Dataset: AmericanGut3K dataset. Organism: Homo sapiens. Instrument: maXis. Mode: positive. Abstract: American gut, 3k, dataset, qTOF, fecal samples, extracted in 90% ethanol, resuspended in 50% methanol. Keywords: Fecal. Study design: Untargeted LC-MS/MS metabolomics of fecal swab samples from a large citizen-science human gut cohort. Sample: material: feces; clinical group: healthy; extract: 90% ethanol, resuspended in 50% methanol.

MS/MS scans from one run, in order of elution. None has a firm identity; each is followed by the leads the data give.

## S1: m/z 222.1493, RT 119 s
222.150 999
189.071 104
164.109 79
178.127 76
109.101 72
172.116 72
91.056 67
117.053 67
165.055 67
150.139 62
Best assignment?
Best ion formula, uncertain: C13H20NO2+. This scan alone may not settle the call.

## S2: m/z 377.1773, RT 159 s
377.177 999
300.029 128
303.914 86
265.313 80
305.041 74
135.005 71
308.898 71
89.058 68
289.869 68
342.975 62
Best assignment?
Best ion formula, uncertain: C15H30NaO9+. This ion alone may not settle the call.

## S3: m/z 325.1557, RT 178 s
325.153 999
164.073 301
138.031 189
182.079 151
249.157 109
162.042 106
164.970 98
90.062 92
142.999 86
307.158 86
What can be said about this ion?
Best ion formula, uncertain: C19H21N2O3+. This scan alone may not settle the call.

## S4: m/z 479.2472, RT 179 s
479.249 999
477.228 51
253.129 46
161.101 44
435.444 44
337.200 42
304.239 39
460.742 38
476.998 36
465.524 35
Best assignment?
Best ion formula, uncertain: C20H40NaO11+. This ion alone may not settle the call.

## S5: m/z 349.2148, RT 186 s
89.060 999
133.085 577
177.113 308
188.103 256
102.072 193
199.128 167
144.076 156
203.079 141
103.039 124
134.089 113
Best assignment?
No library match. Formula: undetermined. Low-mass fragments fit 144.076 C5H10N3O2+, 103.039 C4H7O3+, 89.060 C4H9O2+. Commonly read as 89.060 (polyethylene glycol unit), though other structures fit.

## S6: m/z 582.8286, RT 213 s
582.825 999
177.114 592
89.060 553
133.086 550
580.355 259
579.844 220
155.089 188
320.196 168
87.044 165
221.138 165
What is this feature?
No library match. Formula: undetermined. Low-mass fragments fit 89.060 C4H9O2+, 87.044 C4H7O2+. Commonly read as 89.060 (polyethylene glycol unit), though other structures fit.

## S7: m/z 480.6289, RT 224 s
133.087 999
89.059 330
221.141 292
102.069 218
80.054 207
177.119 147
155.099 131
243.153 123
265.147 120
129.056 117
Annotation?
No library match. Formula: undetermined. Low-mass fragments fit 133.087 C6H13O3+, 89.059 C4H9O2+. Commonly read as 133.087 (polyethylene glycol unit), 89.059 (polyethylene glycol unit), though other structures fit.

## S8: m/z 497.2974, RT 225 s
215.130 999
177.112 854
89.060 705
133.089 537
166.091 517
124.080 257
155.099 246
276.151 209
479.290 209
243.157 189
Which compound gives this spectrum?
Best ion formula, uncertain: C23H45O11+. This scan alone may not settle the call. Much of the strong signal is not assigned to this ion.

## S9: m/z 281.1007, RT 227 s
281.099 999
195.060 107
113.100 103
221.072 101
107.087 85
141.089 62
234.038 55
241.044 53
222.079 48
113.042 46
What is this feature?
Best ion formula, uncertain: C12H18NaO6+. This scan alone may not settle the call.

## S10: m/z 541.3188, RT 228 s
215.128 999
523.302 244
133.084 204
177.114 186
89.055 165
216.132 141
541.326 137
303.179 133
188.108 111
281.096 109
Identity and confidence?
Best ion formula, uncertain: C25H49O12+. This scan alone may not settle the call.

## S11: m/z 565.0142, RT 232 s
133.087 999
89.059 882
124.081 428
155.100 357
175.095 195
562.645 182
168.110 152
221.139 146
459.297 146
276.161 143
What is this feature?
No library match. Formula: undetermined. Low-mass fragments fit 89.059 C4H9O2+. Commonly read as 89.059 (polyethylene glycol unit), though other structures fit.

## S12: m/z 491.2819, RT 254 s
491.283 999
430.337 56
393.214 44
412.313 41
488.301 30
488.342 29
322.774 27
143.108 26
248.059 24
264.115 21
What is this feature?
Best ion formula, uncertain: C22H44NaO10+. This ion alone may not settle the call.

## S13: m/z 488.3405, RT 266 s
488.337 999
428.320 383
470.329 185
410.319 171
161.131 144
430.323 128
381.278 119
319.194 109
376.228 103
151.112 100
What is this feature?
Best ion formula, uncertain: C29H46NO5+. This scan alone may not settle the call.

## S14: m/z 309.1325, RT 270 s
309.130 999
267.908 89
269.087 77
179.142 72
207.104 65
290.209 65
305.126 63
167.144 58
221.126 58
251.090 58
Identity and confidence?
Best ion formula, uncertain: C14H22NaO6+. This scan alone may not settle the call.

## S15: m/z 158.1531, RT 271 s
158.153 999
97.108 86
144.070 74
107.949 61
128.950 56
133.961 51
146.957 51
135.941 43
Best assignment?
Best ion formula, uncertain: C9H20NO+. This scan alone may not settle the call.

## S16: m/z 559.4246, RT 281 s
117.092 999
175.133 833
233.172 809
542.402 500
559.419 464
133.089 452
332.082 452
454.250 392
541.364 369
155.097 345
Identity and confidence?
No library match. Tentative formulas, best first: C32H55N4O4+ (45% of fragment height). Low-mass fragments fit 117.092 C6H13O2+.

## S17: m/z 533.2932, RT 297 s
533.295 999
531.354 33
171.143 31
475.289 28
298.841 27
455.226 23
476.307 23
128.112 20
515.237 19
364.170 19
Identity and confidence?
Best ion formula, uncertain: C24H46NaO11+. This scan alone may not settle the call.

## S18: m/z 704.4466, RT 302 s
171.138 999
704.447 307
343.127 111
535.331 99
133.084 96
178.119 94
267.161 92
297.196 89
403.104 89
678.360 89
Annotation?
C32H66NO15+; most likely C32H62O15 as [M+NH4]+. No structure assigned. This scan alone may not settle the call. (p = 0.74).
Peaks: 171.138: C10H19O2+; 343.127: C15H21NO8+•; 704.447: C32H66NO15+ precursor
Chance of each structure for C32H62O15 [M+NH4]+: CCCCCCCC(=O)OCCOCCOCCOCCOCCOCCOCCOCCOCCOCCOCCOCC(=O)O: 0.36; CCCCC(CC)C(=O)OCCOCCOCCOCCOCCOCCOCCOCCOCCOCCOCCOCC(=O)O: 0.14; none of these: 0.50

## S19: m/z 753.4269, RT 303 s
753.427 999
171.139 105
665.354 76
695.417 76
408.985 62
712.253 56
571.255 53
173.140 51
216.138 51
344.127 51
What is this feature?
Best ion formula, uncertain: C34H66NaO16+. This ion alone may not settle the call.

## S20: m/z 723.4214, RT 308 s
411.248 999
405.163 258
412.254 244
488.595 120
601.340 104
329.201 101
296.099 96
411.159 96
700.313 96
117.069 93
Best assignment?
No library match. Formula: undetermined. Low-mass fragments fit 117.069 C9H9+.

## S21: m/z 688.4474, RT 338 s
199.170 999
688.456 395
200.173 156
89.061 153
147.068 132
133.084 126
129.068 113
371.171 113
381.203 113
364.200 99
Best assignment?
Best ion formula, uncertain: C32H66NO14+. This scan alone may not settle the call. (p = 0.78).
Peaks: 147.068: C9H9NO+•; 199.170: C12H23O2+

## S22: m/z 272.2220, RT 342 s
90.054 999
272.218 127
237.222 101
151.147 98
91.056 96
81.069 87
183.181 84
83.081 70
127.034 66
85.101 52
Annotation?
C15H30NO3+; most likely C15H29NO3 as [M+H]+. No structure assigned. This scan alone may not settle the call. (p = 0.80).
Peaks: 81.069: C6H9+; 85.101: C6H13+; 90.054: C3H8NO2+
Chance of each structure for C15H29NO3 [M+H]+: N-Dodecanoyl-N-methylglycine, CCCCCCCCCCCC(=O)N(C)CC(=O)O: 0.17; 2-(dodecanoylamino)propanoic acid, CCCCCCCCCCCC(=O)NC(C)C(=O)O: 0.03; none of these: 0.80

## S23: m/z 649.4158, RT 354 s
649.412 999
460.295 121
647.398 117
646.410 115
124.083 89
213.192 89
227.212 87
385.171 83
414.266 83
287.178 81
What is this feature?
Best ion formula, uncertain: C31H62NaO12+. This ion alone may not settle the call.

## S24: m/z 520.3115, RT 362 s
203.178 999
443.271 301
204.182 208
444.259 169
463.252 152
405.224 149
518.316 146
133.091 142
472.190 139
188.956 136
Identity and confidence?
Best ion formula, uncertain: C25H46NO10+.

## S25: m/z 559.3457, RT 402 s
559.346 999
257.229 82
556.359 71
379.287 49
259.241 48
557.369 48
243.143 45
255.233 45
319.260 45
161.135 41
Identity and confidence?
The ion is C27H52NaO10+. This ion alone may not settle the call.

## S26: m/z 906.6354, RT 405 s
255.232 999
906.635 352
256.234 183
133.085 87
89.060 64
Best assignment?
[M+NH4]+ of C44H88O17; probably CCCCCCCCCCCCCC(=O)OCCOCCOCCOCCOCCOCCOCCOCCOCCOCCOCCOCCOCCOCCOCCO or a near isomer. (p = 0.76).
Peaks: 89.060: C4H9O2+; 133.085: C6H13O3+; 255.232: C16H31O2+; 906.635: C44H92NO17+ precursor
Chance of each structure for C44H88O17 [M+NH4]+: CCCCCCCCCCCCCC(=O)OCCOCCOCCOCCOCCOCCOCCOCCOCCOCCOCCOCCOCCOCCOCCO: 0.76; none of these: 0.24

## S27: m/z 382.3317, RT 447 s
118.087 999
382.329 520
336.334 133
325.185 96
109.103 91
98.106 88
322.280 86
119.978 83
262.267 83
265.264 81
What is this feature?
A weak lead: FA 18:1 amide of valine, C23H43NO3, [M+H]+. (p = 0.50).
Peaks: 118.087: C5H12NO2+; 382.329: C23H44NO3+ precursor

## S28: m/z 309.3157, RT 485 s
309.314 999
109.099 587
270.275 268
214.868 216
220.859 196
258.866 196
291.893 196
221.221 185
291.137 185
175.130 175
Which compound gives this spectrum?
Best ion formula, uncertain: C21H41O+. This scan alone may not settle the call. Much of the strong signal is not assigned to this ion.

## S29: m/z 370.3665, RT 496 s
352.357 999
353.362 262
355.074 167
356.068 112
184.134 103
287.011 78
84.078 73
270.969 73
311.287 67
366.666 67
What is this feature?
The ion is C23H48NO2+. This scan alone may not settle the call. (p = 0.93).
Peaks: 352.357: C23H46NO+ (loss of H2O)

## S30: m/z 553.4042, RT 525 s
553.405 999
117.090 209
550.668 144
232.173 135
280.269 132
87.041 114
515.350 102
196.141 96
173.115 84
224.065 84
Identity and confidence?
Best ion formula, uncertain: C30H58NaO7+. This ion alone may not settle the call.
